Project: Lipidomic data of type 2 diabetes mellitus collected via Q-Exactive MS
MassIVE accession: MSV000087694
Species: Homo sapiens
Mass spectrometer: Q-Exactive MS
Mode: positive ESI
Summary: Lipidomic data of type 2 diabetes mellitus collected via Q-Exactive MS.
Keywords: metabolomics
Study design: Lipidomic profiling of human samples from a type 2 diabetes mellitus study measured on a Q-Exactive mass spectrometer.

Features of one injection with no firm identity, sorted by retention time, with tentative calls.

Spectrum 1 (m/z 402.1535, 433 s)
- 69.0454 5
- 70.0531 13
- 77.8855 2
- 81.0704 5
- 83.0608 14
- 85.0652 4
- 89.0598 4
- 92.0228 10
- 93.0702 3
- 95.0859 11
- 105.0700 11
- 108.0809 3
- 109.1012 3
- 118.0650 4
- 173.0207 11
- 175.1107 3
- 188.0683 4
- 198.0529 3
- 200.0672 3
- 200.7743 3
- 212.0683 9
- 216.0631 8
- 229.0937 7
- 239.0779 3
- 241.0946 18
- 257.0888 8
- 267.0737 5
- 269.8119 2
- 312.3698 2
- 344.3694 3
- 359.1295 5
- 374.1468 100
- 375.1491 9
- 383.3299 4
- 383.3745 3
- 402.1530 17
Small ions: 105.0700 C8H9+, 95.0859 C7H11+, 83.0608 C4H7N2+.

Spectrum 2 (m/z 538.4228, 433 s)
- 57.0706 2
- 59.0611 3
- 60.0816 6 = C3H10N+
- 67.0549 1
- 69.0705 1
- 71.0862 3
- 73.0291 1
- 81.0704 4
- 83.0498 1
- 83.0859 1
- 86.0969 18 = C5H12N+
- 89.0604 2
- 93.0703 2
- 95.0857 5 = C7H11+
- 97.1017 1
- 101.0600 2
- 104.1073 100 = C5H14NO+
- 107.0855 1
- 109.1013 1
- 111.0440 1
- 124.9997 11 = C2H6O4P+
- 184.0730 21 = C5H15NO4P+
- 195.0364 4
- 223.1694 1
- 503.4099 1
- 521.4139 5
- 538.4235 36 = precursor
C28H61NO6P+; most likely C28H60NO6P as [M+H]+. No structure assigned. Likely class: Glycerophospholipids.

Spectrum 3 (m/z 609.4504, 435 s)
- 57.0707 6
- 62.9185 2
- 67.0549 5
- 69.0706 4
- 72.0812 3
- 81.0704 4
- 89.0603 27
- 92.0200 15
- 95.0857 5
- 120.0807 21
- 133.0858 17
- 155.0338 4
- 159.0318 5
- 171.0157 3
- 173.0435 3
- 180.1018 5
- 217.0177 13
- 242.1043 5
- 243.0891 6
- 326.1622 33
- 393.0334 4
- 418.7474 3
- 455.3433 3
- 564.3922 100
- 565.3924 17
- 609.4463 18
Small ions: 133.0858 C6H13O3+, 120.0807 C8H10N+, 89.0603 C4H9O2+.

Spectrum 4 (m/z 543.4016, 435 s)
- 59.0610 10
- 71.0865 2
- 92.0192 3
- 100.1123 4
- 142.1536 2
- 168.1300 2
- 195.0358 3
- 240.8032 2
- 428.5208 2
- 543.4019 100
Small ions: 100.1123 C6H14N+, 59.0610 C2H7N2+.

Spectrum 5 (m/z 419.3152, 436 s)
- 57.0708 22 = C4H9+
- 65.0912 2
- 67.0547 3
- 71.0862 74 = C5H11+
- 85.1017 41 = C6H13+
- 92.0185 4
- 92.0233 6
- 95.0861 3
- 109.0372 3
- 116.9686 2
- 120.0813 2
- 127.1483 5 = C9H19+
- 136.1808 3
- 149.0232 100 = C8H5O3+
- 153.0542 4
- 196.2334 3
- 266.2061 3
C26H43O4+; most likely C26H42O4 as [M+H]+. No structure assigned. Likely class: Benzene and substituted derivatives.
Ranked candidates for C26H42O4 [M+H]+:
  0.30 Diisononyl phthalate, CC(C)CCCCCCOC(=O)c1ccccc1C(=O)OCCCCCCC(C)C
  0.05 Bis(3,5,5-trimethylhexyl) phthalate, CC(CCOC(=O)c1ccccc1C(=O)OCCC(C)CC(C)(C)C)CC(C)(C)C
  0.03 bis(2,4-dimethylheptyl) benzene-1,2-dicarboxylate, CCCC(C)CC(C)COC(=O)c1ccccc1C(=O)OCC(C)CC(C)CCC
  0.62 none of these

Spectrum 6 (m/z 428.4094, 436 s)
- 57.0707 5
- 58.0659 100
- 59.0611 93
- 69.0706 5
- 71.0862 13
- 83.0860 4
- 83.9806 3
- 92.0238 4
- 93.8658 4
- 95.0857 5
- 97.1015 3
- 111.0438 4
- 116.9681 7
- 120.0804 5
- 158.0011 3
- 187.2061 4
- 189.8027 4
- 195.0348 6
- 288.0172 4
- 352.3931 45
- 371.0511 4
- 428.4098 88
Composition C26H54NO3+; not identified further.

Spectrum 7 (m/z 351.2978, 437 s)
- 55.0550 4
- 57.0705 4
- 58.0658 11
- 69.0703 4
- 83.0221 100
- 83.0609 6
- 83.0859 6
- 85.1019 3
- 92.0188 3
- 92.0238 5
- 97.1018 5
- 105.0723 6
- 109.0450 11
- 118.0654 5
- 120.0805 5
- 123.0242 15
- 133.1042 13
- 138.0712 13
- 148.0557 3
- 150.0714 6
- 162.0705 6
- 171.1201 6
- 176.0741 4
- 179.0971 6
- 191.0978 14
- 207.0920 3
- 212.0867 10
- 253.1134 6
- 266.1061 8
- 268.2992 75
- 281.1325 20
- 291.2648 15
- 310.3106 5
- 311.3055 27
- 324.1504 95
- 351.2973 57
Small ions: 118.0654 C8H8N+, 97.1018 C7H13+, 83.0859 C6H11+, 83.0609 C4H7N2+.

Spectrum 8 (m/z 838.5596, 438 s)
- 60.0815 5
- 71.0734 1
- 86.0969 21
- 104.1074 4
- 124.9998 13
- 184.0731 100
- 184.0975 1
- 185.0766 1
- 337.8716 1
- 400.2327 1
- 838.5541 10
Small ions: 86.0969 C5H12N+, 60.0815 C3H10N+.

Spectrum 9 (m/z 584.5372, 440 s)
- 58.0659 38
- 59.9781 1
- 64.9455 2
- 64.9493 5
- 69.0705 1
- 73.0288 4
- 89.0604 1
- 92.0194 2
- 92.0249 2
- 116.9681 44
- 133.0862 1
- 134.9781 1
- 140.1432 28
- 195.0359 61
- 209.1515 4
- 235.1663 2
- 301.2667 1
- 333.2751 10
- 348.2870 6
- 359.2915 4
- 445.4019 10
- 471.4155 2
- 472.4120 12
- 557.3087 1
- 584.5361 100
Small ions: 140.1432 C9H18N+, 73.0288 C3H5O2+.

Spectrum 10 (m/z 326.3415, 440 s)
- 57.0707 3 = C4H9+
- 69.0706 3 = C5H9+
- 71.0860 6 = C5H11+
- 83.0852 1 = C6H11+
- 88.0761 2 = C4H10NO+
- 98.9845 12
- 256.2632 21 = C16H34NO+
- 282.2742 1
- 282.3156 3 = C19H40N+
- 284.2950 2 = C18H38NO+
- 304.1498 2
- 326.3410 100 = precursor
Tentatively N-(3-methylbutyl)hexadecanamide, CCCCCCCCCCCCCCCC(=O)NCCC(C)C or a related isomer (C21H43NO, [M+H]+).
Ranked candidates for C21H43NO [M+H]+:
  0.27 N-(3-methylbutyl)hexadecanamide, CCCCCCCCCCCCCCCC(=O)NCCC(C)C
  0.05 amylamine-C16:0, CCCCCCCCCCCCCCCC(=O)NCCCCC
  0.03 CCCCCCCCCCCCCCCC(=O)NCC(C)CC (in silico)
  0.65 none of these

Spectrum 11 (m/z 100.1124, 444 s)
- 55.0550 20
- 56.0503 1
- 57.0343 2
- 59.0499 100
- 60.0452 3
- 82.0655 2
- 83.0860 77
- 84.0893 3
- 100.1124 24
Composition C6H14N+; not identified further.

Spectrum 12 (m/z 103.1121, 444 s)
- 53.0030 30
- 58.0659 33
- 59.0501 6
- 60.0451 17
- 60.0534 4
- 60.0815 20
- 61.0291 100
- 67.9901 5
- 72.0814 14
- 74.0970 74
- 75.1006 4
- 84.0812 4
Small ions: 74.0970 C4H12N+, 72.0814 C4H10N+.

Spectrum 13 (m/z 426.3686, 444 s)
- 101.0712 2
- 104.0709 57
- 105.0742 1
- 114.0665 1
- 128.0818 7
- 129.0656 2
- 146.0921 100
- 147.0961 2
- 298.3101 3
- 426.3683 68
Small ions: 128.0818 C5H10N3O+, 104.0709 C4H10NO2+.

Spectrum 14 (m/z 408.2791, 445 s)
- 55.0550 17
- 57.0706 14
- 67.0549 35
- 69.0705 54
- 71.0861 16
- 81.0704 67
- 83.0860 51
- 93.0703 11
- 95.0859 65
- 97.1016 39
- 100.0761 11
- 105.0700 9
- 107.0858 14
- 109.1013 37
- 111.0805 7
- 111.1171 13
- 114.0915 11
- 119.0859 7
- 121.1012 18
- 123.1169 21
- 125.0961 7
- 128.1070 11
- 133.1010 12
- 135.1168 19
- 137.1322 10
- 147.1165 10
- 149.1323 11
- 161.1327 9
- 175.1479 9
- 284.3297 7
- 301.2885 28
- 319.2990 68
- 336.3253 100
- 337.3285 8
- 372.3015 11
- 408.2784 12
Small ions: 161.1327 C12H17+, 149.1323 C11H17+, 135.1168 C10H15+, 133.1010 C10H13+, 128.1070 C7H14NO+, 125.0961 C8H13O+, 123.1169 C9H15+, 121.1012 C9H13+, 119.0859 C9H11+, 114.0915 C6H12NO+, 111.1171 C8H15+, 111.0805 C7H11O+, 109.1013 C8H13+, 107.0858 C8H11+, 105.0700 C8H9+, 100.0761 C5H10NO+, 97.1016 C7H13+, 95.0859 C7H11+, 93.0703 C7H9+, 83.0860 C6H11+, 81.0704 C6H9+, 71.0861 C5H11+, 69.0705 C5H9+, 67.0549 C5H7+.

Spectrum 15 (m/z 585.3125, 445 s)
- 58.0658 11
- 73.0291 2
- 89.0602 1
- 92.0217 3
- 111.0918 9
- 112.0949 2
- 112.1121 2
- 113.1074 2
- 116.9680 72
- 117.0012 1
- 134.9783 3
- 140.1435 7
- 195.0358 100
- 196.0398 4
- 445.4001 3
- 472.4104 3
Small ions: 140.1435 C9H18N+, 111.0918 C6H11N2+.

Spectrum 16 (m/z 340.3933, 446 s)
- 57.0707 11 = C4H9+
- 67.0548 1
- 69.0703 3 = C5H9+
- 71.0862 13 = C5H11+
- 81.0704 1
- 83.0858 1 = C6H11+
- 85.1017 6 = C6H13+
- 92.0190 1
- 92.0242 1
- 95.0859 1
- 97.1015 3 = C7H13+
- 109.1010 1
- 113.1521 1
- 114.0922 1
- 298.3094 8
- 299.2574 1
- 299.3133 3
- 340.3931 100 = precursor
Ion formula probably C23H50N+.
